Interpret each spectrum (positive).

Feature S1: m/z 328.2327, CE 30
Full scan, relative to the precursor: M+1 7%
m/z 70.0658, i 33
m/z 86.0972, i 47
m/z 89.0602, i 999, ann C4H9O2+
m/z 98.9847, i 32
m/z 107.0705, i 40, ann C4H11O3+
m/z 133.0860, i 570, ann C6H13O3+
m/z 177.1125, i 149, ann C8H17O4+
m/z 283.1761, i 195, ann C12H27O7+ loss of C2H7N
What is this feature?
Tentatively CCOCCOCCOCCOCCOCCOCCO (C14H30O7, [M+NH4]+). Likely class: Organooxygen compounds. (p = 0.61). Elutes at 415 s.
Ranked candidates for C14H30O7 [M+NH4]+: 61% CCOCCOCCOCCOCCOCCOCCO; 39% none of these

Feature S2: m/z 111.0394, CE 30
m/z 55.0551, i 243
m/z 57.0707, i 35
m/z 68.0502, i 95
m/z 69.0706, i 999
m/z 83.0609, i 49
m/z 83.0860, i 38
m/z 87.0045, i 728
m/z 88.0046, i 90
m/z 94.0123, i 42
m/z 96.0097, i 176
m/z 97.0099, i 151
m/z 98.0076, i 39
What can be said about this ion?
Not annotated. The spectrum may be mixed. Elutes at 414 s.

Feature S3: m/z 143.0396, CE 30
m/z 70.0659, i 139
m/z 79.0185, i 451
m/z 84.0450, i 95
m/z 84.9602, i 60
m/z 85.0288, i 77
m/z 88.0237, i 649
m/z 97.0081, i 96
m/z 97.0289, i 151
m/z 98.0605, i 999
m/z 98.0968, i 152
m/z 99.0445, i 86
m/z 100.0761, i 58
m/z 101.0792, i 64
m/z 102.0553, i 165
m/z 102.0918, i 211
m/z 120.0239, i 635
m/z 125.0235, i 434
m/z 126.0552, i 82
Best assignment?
Low-mass fragments fit 98.0605 C5H8NO+, 84.0450 C4H6NO+, 70.0659 C4H8N+. The spectrum may be mixed. Elutes at 417 s.

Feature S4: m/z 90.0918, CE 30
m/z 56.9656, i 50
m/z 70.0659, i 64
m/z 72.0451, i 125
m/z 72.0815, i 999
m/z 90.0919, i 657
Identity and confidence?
Mass differences fit H2O to 72.0815. Low-mass fragments fit 72.0815 C4H10N+. The spectrum may be mixed. Elutes at 417 s.

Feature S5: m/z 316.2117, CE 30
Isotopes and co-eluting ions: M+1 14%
m/z 85.0653, i 34
m/z 123.1171, i 39
m/z 159.0654, i 126, ann C7H11O4+
m/z 176.0919, i 309, ann C7H14NO4+
m/z 216.1232, i 999, ann C10H18NO4+
m/z 217.1266, i 75
m/z 316.2120, i 686, ann C16H30NO5+ precursor
Identity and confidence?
Tentatively COC(=O)CCC(=O)OCCN1C(C)(C)CC(O)CC1(C)C (C16H29NO5, [M+H]+). (p = 0.65). Elutes at 415 s.
Ranked candidates for C16H29NO5 [M+H]+: 65% COC(=O)CCC(=O)OCCN1C(C)(C)CC(O)CC1(C)C; 6% C=C(CC(=O)OC)OOCCN1C(C)(C)CC(O)CC1(C)C; 3% COC(=O)CCC(=O)OCCN1C(C)(C)CCC(O)C1(C)C; 26% none of these

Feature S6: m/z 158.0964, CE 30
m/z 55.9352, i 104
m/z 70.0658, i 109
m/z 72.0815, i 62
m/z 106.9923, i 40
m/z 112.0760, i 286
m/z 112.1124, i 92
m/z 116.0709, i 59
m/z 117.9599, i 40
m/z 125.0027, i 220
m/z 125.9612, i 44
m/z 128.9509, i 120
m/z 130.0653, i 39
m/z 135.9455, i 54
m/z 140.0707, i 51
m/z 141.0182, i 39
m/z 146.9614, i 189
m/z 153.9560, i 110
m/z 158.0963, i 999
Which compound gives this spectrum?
Low-mass fragments fit 130.0653 C9H8N+, 70.0658 C4H8N+. Often a marker: 70.0658 (proline immonium); isomers are possible. The spectrum may be mixed. Elutes at 418 s.

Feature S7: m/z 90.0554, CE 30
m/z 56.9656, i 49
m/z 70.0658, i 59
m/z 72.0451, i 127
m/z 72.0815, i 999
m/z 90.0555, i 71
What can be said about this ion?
Low-mass fragments fit 72.0451 C3H6NO+. The spectrum may be mixed. Elutes at 420 s.

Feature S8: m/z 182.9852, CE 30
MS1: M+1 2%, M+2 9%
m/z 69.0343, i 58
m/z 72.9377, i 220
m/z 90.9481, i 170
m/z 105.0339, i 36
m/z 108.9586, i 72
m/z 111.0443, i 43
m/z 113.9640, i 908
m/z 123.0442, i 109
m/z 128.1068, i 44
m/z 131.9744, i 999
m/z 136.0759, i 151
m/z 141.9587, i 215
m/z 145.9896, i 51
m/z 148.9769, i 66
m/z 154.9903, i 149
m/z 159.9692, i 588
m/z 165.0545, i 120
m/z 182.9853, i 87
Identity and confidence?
Reads as inorganic or metal-containing ion. (p = 0.80). Elutes at 418 s.

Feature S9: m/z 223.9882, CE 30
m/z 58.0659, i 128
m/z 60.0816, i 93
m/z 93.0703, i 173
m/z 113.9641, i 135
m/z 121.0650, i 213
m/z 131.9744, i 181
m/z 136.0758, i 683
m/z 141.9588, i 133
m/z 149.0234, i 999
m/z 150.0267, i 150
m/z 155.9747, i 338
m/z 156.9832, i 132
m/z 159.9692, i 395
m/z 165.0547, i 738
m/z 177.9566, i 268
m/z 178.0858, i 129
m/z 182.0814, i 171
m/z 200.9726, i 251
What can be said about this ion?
No annotation. The spectrum may be mixed. Elutes at 417 s.

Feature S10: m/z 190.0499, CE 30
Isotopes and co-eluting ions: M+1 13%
m/z 149.0235, i 999, ann C8H5O3+ loss of C2H3N
m/z 150.0268, i 51
Identity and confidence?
Ion formula probably C10H8NO3+. (p = 0.57). Elutes at 418 s.

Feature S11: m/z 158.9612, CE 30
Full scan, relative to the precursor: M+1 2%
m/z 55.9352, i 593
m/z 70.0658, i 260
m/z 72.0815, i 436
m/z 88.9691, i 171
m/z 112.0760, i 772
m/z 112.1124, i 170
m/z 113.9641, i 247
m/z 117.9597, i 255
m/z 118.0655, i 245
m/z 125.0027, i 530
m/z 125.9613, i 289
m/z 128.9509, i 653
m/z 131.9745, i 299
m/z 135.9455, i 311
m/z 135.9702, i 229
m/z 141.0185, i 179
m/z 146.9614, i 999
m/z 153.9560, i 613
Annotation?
Probably not a sample metabolite as such: iron adduct ion, FeC3H5NO3+. This scan alone may not settle the call. (p = 0.95). Elutes at 416 s.

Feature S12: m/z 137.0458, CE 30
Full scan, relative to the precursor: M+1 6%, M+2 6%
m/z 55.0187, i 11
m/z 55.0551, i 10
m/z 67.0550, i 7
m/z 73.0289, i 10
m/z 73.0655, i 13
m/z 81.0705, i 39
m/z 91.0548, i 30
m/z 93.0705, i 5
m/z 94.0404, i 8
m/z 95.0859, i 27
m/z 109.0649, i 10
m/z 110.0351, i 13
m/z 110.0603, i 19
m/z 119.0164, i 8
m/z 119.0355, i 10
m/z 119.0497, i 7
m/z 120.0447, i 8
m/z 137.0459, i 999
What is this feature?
Ion formula C5H5N4O+; adduct and structure open. Elutes at 419 s.

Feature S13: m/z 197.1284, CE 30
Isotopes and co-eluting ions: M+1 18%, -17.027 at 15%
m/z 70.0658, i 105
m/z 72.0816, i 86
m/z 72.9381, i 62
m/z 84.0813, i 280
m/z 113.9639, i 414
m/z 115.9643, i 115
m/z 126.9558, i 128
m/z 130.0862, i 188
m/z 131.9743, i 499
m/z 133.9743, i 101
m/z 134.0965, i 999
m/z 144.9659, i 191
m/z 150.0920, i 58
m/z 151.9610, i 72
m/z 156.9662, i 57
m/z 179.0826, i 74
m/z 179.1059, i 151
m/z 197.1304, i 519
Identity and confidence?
Low-mass fragments fit 150.0920 C9H12NO+, 134.0965 C9H12N+, 130.0862 C6H12NO2+, 84.0813 C5H10N+, 70.0658 C4H8N+. Often a marker: 84.0813 (lysine or pipecolate immonium); isomers are possible. Elutes at 415 s.

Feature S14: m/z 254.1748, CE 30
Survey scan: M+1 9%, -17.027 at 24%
m/z 122.0602, i 78, ann C7H8NO+
m/z 123.0555, i 34
m/z 124.0760, i 250, ann C7H10NO+
m/z 178.0323, i 77
m/z 192.1385, i 999, ann C12H18NO+ loss of C2H6O2
m/z 193.1419, i 102
m/z 194.1541, i 90, ann C12H20NO+ loss of C2H4O2
m/z 195.0653, i 35
m/z 196.0429, i 869
m/z 236.1646, i 67, ann C14H22NO2+ loss of H2O
m/z 254.1755, i 636, ann C14H24NO3+ precursor
Annotation?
Ion formula probably C14H24NO3+. (p = 0.83). Elutes at 418 s.

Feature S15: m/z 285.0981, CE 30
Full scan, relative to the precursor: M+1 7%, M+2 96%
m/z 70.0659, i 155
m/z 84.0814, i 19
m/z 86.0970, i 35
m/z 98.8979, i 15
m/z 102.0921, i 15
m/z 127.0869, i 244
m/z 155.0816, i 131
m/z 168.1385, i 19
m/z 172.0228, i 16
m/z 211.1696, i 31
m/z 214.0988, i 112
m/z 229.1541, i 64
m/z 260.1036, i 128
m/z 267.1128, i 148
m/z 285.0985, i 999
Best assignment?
Low-mass fragments fit 168.1385 C10H18NO+, 155.0816 C7H11N2O2+, 127.0869 C6H11N2O+, 102.0921 C5H12NO+, 84.0814 C5H10N+, 70.0659 C4H8N+. Often a marker: 70.0659 (proline immonium); isomers are possible. Elutes at 418 s.

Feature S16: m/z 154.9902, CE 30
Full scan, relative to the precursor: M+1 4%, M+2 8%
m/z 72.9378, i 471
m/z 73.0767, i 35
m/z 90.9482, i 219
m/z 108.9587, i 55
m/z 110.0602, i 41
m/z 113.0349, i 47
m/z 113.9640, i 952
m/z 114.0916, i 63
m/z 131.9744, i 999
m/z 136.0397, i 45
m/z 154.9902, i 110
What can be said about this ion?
Reads as inorganic or metal-containing ion. (p = 0.80). Elutes at 421 s.

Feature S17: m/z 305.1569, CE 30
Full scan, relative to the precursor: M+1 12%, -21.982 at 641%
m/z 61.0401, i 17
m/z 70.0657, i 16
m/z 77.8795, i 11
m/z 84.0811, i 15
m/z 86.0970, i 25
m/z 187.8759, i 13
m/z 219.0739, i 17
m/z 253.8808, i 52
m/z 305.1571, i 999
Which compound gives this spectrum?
Low-mass fragments fit 86.0970 C5H12N+, 84.0811 C5H10N+, 70.0657 C4H8N+. Often a marker: 86.0970 (leucine or isoleucine immonium), 84.0811 (lysine or pipecolate immonium), 70.0657 (proline immonium); isomers are possible. Elutes at 416 s.

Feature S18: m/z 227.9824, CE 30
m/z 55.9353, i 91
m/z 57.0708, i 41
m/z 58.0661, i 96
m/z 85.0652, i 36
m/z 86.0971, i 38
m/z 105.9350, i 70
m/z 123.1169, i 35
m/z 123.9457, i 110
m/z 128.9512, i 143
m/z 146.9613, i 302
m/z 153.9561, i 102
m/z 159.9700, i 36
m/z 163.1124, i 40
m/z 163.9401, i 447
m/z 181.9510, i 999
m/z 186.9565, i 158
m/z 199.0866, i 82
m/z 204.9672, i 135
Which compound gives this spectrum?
Reads as inorganic or metal-containing ion. (p = 0.80) The spectrum may be mixed. Elutes at 415 s.

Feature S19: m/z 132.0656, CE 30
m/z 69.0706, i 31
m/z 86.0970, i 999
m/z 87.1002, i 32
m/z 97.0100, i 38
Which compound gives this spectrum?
Ion formula probably C5H10NO3+. Much of the strong signal is not assigned to this ion. The spectrum may be mixed. Elutes at 417 s.

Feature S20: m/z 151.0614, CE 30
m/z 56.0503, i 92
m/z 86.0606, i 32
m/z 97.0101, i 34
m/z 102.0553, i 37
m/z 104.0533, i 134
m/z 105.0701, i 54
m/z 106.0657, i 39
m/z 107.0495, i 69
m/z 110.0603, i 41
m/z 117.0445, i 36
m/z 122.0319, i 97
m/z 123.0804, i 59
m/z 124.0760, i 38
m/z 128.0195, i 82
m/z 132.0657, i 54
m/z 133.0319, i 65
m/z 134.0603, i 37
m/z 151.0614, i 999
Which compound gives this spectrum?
Ion formula probably C6H7N4O+. The call may need more than this one scan. Elutes at 419 s.

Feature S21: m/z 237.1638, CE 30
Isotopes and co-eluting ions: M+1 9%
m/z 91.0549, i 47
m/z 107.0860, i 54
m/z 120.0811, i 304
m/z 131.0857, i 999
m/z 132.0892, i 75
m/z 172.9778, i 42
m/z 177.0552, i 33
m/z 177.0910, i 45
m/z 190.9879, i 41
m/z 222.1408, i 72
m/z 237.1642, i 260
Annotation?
Low-mass fragments fit 131.0857 C10H11+, 107.0860 C8H11+. Elutes at 420 s.

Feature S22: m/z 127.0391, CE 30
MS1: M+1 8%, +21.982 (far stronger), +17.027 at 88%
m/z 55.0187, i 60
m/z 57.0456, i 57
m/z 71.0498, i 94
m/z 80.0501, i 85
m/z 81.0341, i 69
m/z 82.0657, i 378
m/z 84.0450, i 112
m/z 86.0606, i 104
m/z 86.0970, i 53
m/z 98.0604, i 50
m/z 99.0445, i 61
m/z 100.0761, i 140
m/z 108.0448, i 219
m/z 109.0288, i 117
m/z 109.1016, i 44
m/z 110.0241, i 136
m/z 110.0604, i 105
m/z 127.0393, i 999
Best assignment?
Mass differences fit H2O to 109.0288, CO to 99.0445, CH2O2 to 81.0341. Low-mass fragments fit 109.0288 C6H5O2+, 99.0445 C5H7O2+, 81.0341 C5H5O+, 71.0498 C4H7O+. Elutes at 418 s.

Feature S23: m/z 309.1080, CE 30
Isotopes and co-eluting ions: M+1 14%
m/z 120.0447, i 102, ann C7H6NO+
m/z 121.0289, i 41, ann C7H5O2+
m/z 162.0550, i 999, ann C9H8NO2+ (piece *C(=O)c1ccc(NC(C)=O)cc1)
m/z 163.0585, i 56
Which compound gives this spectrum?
[M+H]+ of C14H16N2O6, probably 2-[(4-acetamidobenzoyl)amino]pentanedioic acid, CC(=O)Nc1ccc(C(=O)NC(CCC(=O)O)C(=O)O)cc1. (p = 0.74). Elutes at 420 s.
Ranked candidates for C14H16N2O6 [M+H]+: 74% 2-[(4-acetamidobenzoyl)amino]pentanedioic acid, CC(=O)Nc1ccc(C(=O)NC(CCC(=O)O)C(=O)O)cc1; 26% none of these

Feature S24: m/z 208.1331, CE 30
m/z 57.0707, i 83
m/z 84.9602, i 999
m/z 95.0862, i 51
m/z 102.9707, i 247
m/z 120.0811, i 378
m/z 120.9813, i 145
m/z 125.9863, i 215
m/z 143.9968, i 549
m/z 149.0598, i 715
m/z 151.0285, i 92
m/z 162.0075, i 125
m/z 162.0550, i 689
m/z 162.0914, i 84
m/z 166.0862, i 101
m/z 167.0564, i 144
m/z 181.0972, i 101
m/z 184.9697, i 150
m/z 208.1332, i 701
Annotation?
Ion formula probably C12H18NO2+. Much of the strong signal is not assigned to this ion. The spectrum may be mixed. Elutes at 417 s.

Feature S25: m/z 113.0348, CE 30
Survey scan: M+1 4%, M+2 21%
m/z 67.0549, i 16
m/z 68.0502, i 67
m/z 69.0706, i 51
m/z 70.0294, i 234, ann C3H4NO+ loss of HNCO
m/z 70.0658, i 44
m/z 70.0739, i 23
m/z 72.0814, i 43
m/z 72.9378, i 30
m/z 79.0549, i 19
m/z 86.0606, i 29
m/z 90.9481, i 19
m/z 91.0578, i 63
m/z 95.0245, i 28, ann C4H3N2O+ loss of H2O
m/z 96.0085, i 138, ann C4H2NO2+ loss of NH3
m/z 96.0448, i 32
m/z 96.0811, i 21
m/z 98.0075, i 19
m/z 113.0349, i 999, ann C4H5N2O2+ precursor
Best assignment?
Tentatively Uracil, O=c1cc[nH]c(=O)[nH]1 (C4H4N2O2, [M+H]+). (p = 0.56). Elutes at 421 s.
Ranked candidates for C4H4N2O2 [M+H]+: 56% Uracil, O=c1cc[nH]c(=O)[nH]1; 44% none of these

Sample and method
Organism: Mus musculus
Instrument: Thermo Q Exactive Orbitrap
Time: day 21 after surgery
Method: positive mode
Material: kidney
Treatment: sham surgery
Strain: C57BL/6
Data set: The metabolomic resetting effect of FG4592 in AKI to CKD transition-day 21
